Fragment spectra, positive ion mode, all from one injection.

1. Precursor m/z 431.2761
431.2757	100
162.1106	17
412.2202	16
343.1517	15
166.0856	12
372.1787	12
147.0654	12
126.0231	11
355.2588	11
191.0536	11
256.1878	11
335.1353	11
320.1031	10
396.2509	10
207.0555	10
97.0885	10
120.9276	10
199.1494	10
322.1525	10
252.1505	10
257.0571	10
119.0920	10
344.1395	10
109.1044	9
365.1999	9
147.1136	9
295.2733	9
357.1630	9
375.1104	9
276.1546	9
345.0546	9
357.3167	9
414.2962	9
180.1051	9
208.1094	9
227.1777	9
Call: Tentative composition C24H40NaO5+. This ion alone may not settle the call. Some main peaks are unassigned, so the spectrum may be mixed. Observed at 388 s.

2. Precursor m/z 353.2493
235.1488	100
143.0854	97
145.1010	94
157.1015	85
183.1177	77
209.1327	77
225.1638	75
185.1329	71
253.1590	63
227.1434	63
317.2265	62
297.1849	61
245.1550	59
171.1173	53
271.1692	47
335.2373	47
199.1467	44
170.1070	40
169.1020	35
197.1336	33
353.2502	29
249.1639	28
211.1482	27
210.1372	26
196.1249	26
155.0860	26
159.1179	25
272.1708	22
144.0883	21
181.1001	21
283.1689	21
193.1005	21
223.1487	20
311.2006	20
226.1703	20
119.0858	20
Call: Tentative composition C24H33O2+. May be an in-source fragment. Observed at 393 s.

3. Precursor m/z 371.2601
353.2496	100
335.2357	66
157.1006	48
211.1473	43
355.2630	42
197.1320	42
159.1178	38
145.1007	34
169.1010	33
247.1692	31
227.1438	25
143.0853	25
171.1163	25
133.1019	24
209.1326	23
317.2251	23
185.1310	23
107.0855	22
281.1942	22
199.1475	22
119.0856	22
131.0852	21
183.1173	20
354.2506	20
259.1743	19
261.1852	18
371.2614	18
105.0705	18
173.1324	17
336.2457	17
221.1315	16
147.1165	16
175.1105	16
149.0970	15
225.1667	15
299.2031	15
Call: The ion is C24H35O3+. Class: Steroids and steroid derivatives. Observed at 393 s.
Peak assignments: 107.0855 C8H11+ | 119.0856 C9H11+ | 131.0852 C10H11+ | 143.0853 C11H11+ | 145.1007 C11H13+ | 147.1165 C11H15+ | 157.1006 C12H13+ | 169.1010 C13H13+ | 171.1163 C13H15+ | 173.1324 C13H17+ | 175.1105 C12H15O+ | 185.1310 C14H17+ | 197.1320 C15H17+ | 199.1475 C15H19+ | 209.1326 C16H17+ | 211.1473 C16H19+ | 247.1692 C16H23O2+ | 317.2251 C24H29+ | 335.2357 C24H31O+

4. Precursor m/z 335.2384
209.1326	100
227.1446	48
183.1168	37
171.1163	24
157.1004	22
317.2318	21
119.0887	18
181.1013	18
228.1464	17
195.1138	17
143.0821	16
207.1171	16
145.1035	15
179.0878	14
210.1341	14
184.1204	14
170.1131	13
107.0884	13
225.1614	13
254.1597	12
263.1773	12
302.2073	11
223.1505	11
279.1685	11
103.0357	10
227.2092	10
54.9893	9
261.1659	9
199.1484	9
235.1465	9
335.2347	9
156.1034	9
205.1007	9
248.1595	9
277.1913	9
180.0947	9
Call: Tentative composition C24H31O+. May be an in-source fragment. Observed at 393 s.

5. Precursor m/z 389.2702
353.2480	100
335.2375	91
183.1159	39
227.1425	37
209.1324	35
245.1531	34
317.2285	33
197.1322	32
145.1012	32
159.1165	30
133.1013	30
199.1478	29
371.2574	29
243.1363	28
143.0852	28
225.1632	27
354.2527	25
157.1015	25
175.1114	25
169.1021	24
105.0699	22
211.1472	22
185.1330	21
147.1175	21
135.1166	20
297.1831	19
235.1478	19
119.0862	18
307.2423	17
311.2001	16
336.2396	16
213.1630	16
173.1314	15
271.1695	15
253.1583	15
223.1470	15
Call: The ion is C24H37O4+. Class: Steroids and steroid derivatives. Observed at 396 s.
Peak assignments: 105.0699 C8H9+ | 133.1013 C10H13+ | 135.1166 C10H15+ | 143.0852 C11H11+ | 145.1012 C11H13+ | 159.1165 C12H15+ | 173.1314 C13H17+ | 175.1114 C12H15O+ | 183.1159 C14H15+ | 197.1322 C15H17+ | 199.1478 C15H19+ | 209.1324 C16H17+ | 211.1472 C16H19+ | 213.1630 C16H21+ | 225.1632 C17H21+ | 227.1425 C16H19O+ | 243.1363 C16H19O2+ | 245.1531 C16H21O2+ | 271.1695 C18H23O2+ | 311.2001 C21H27O2+ | 371.2574 C24H35O3+

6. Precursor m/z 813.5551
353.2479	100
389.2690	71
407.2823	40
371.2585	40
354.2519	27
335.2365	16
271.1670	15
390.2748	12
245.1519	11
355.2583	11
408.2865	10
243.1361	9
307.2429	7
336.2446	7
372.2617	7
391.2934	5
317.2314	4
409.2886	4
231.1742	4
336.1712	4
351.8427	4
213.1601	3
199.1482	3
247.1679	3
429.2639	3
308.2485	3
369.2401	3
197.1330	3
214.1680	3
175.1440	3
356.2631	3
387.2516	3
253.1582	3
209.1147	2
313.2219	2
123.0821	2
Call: The ion is C48H77O10+. Observed at 396 s.

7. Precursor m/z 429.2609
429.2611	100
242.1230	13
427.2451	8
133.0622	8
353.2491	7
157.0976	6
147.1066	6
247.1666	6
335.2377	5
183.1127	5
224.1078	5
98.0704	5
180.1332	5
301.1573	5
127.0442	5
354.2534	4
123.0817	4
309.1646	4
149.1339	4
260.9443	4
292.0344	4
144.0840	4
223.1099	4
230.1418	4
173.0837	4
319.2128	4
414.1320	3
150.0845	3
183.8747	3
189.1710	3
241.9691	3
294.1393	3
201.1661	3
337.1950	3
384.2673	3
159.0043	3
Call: The ion is C24H38NaO5+. This scan alone may not settle the call. Observed at 398 s.

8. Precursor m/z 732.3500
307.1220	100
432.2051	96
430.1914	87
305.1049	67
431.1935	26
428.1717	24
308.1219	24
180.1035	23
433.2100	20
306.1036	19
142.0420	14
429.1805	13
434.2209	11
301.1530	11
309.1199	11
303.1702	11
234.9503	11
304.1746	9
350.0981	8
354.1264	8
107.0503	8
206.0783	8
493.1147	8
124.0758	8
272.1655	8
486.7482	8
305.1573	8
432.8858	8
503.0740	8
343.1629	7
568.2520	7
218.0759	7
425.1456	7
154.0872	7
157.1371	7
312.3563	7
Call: By mass alone: 124.0758 C7H10NO+. Tentative formulas, best first: C41H54N3O5S2+, score 0.16. Observed at 403 s.

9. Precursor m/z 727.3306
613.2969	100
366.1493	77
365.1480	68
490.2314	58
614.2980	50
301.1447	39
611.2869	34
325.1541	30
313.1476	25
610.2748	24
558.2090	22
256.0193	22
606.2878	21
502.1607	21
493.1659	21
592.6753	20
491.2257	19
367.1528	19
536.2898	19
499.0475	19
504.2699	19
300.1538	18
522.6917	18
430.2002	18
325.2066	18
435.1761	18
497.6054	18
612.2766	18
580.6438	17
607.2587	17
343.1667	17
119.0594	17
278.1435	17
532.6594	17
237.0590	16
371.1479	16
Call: Tentative composition C38H48N4NaO9+. Class: Tetrapyrroles and derivatives. This scan alone may not settle the call. Observed at 406 s.
Peak assignments: 119.0594 C7H7N2+ | 502.1607 C27H24N3O7+

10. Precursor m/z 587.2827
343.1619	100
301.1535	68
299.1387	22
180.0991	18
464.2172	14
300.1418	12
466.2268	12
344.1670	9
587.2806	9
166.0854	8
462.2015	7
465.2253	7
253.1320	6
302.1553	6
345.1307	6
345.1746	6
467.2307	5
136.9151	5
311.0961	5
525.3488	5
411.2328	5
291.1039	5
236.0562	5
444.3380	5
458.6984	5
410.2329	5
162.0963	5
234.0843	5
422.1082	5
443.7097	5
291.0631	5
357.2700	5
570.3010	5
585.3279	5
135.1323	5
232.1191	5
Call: Tentative composition C33H39N4O6+. This scan alone may not settle the call. Observed at 407 s.
Peak assignments: 166.0854 C9H12NO2+ | 253.1320 C16H17N2O+ | 299.1387 C17H19N2O3+ | 300.1418 C14H22NO6+ | 301.1535 C17H21N2O3+ | 311.0961 C12H15N4O6+ | 343.1619 C19H23N2O4+ | 345.1746 C14H25N4O6+ | 587.2806 precursor
Possible structures for C33H38N4O6 [M+H]+ (probability): CC=C1C(=Cc2[nH]c(C=c3[nH]c(=CC4=NC(=O)C(CC)=C4C)c(C)c3CCC(=O)O)c(CCC(=O)O)c2C)N=C(O)C1C, p=0.25 | C=CC1=C(C)C(Cc2[nH]c(C=c3[nH]c(=CC4=NC(=O)C(C)C4=CC)c(C)c3CCC(=O)O)c(CCC(=O)O)c2C)NC1=O, p=0.10 | Phycourobilin, C=CC1=C(C)C(CC2=NC(=Cc3[nH]c(CC4NC(=O)C(C)=C4C=C)c(C)c3CCC(=O)O)C(CCC(=O)O)=C2C)NC1=O, p=0.04 | C=Cc1c(CC2=NC(=O)C(CCC(=O)O)=C2C)[nH]c(Cc2[nH]c(CC3=NC(=O)C(CCC(=O)O)=C3C)c(C)c2CC)c1C, p=0.03 | not listed, p=0.58

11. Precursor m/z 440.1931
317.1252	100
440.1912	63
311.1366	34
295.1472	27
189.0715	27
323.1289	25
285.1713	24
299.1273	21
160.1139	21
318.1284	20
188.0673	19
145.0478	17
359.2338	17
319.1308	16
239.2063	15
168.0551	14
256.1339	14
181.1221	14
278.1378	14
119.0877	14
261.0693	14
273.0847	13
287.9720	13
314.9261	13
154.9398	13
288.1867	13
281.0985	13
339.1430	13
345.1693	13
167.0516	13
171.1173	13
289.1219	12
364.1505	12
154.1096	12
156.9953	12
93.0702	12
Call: Losses from the precursor: C6H10O5 to 278.1378. By mass alone: 93.0702 C7H9+. Observed at 412 s.

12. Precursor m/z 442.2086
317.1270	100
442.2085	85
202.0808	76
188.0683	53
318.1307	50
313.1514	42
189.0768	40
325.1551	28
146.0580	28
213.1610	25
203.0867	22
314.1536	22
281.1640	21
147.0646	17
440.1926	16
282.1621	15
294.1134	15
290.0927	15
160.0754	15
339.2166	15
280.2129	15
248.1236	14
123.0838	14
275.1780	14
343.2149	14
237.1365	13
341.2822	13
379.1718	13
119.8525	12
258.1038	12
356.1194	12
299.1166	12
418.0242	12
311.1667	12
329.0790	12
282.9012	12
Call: Tentative composition C25H29N3NaO3+. This scan alone may not settle the call. Observed at 415 s.
Peak assignments: 160.0754 C10H10NO+ | 188.0683 C9H11NNaO2+ | 189.0768 C11H11NO2+• | 237.1365 C16H17N2+ | 248.1236 C12H19NNaO3+ | 258.1038 C19H14O+• | 275.1780 C21H23+ | 281.1640 C18H21N2O+ | 290.0927 C19H14O3+• | 299.1166 C20H15N2O+ | 311.1667 C23H21N+• | 314.1536 C22H20NO+ | 339.2166 C22H29NO2+• | 343.2149 C24H27N2+ | 442.2085 precursor

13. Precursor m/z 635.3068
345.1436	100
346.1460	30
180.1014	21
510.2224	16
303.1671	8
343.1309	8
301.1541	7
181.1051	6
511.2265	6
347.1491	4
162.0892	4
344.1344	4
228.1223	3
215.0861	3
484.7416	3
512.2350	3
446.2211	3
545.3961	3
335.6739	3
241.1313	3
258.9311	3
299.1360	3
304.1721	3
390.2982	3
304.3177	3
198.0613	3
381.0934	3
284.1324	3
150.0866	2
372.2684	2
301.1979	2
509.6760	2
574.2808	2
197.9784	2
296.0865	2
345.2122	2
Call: Likely formula C34H42N4O8 ([M+H]+, ion C34H43N4O8+). Observed at 420 s.
Peak assignments: 180.1014 C10H14NO2+ | 301.1541 C17H21N2O3+ | 303.1671 C17H23N2O3+ | 343.1309 C23H19O3+ | 345.1436 C18H21N2O5+

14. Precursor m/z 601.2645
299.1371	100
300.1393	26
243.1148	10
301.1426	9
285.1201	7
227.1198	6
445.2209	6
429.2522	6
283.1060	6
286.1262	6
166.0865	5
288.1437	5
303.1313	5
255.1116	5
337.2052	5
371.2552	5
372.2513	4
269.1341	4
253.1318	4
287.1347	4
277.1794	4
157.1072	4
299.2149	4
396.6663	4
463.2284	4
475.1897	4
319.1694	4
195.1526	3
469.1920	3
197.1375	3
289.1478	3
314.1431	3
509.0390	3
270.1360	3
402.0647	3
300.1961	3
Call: Tentative composition C33H37N4O7+. Class: Tetrapyrroles and derivatives. Observed at 421 s.
Peak assignments: 243.1148 C19H15+ | 253.1318 C16H17N2O+ | 255.1116 C15H15N2O2+ | 269.1341 C9H21N2O7+ | 283.1060 C16H15N2O3+ | 285.1201 C16H17N2O3+ | 286.1262 C13H20NO6+ | 288.1437 C13H22NO6+ | 299.1371 C17H19N2O3+ | 303.1313 C16H19N2O4+ | 429.2522 C28H33N2O2+
Possible structures for C33H36N4O7 [M+H]+ (probability): C=CC1=C(C)C(=Cc2[nH]c(Cc3[nH]c(C=C4NC(=O)C(C)=C4C=C)c(C)c3CCC(=O)O)c(CCC(=O)O)c2C)N(O)C1=O, p=0.05 | C=CC1=C(C)C(=Cc2[nH]c(CC3=C(CCC(=O)O)C4(C)OC5(C=C4N3)NC(=O)C(C)=C5C=C)c(CCC(=O)O)c2C)NC1=O, p=0.04 | C=CC1=C(C)C(=O)NC1=Cc1[nH]c(CC2=C(CCC(=O)O)C3(C)OC4(C=C3N2)NC(=O)C(C=C)=C4C)c(CCC(=O)O)c1C, p=0.03 | C=CC1=C(C)C(=Cc2[nH]c(Cc3[nH]c(C=C4NC(=O)C(C)=C4C=C)c(C)c3CCC(=O)O)c(CCC(=O)O)c2C)[NH+]([O-])C1=O, p=0.03 | not listed, p=0.85

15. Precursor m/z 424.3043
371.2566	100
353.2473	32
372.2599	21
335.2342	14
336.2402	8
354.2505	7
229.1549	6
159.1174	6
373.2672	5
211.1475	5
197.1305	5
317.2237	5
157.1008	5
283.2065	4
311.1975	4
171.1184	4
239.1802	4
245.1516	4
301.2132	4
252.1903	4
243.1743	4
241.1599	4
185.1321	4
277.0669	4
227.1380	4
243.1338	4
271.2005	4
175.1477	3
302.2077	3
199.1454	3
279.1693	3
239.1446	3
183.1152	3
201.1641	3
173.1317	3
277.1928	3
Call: Tentatively 3-alpha-7-beta-12-keto, CC(CCC(=O)O)C1CCC2C3C(O)CC4CC(O)CCC4(C)C3CC(=O)C12C or a related isomer (C24H38O5, [M+NH4]+). Class: Steroids and steroid derivatives. This scan alone may not settle the call. Observed at 421 s.
Peak assignments: 157.1008 C12H13+ | 197.1305 C15H17+ | 211.1475 C16H19+ | 311.1975 C21H27O2+ | 335.2342 C24H31O+ | 353.2473 C24H33O2+ | 371.2566 C24H35O3+
Possible structures for C24H38O5 [M+NH4]+ (probability): 3-alpha-7-beta-12-keto, CC(CCC(=O)O)C1CCC2C3C(O)CC4CC(O)CCC4(C)C3CC(=O)C12C, p=0.38 | 6alpha,7alpha-Dihydroxy-3-oxo-5beta-cholan-24-oic Acid, CC(CCC(=O)O)C1CCC2C3C(O)C(O)C4CC(=O)CCC4(C)C3CCC12C, p=0.10 | 6beta,12alpha-Dihydroxy-3-oxo-5beta-cholan-24-oic Acid, CC(CCC(=O)O)C1CCC2C3CC(O)C4CC(=O)CCC4(C)C3CC(O)C12C, p=0.04 | CC(CCC(=O)O)C1CCC2C3CCC4CC(O)CC(=O)C4(C)C3CC(O)C12C, p=0.03 | CC(CCC(=O)O)C1CCC2C3OC(=O)CC4CC(O)CCC4(C)C3CCC12C, p=0.03 | not listed, p=0.42

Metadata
Listed for the study as a whole: Homo sapiens, Rattus norvegicus
Instrument: maXis
Preparation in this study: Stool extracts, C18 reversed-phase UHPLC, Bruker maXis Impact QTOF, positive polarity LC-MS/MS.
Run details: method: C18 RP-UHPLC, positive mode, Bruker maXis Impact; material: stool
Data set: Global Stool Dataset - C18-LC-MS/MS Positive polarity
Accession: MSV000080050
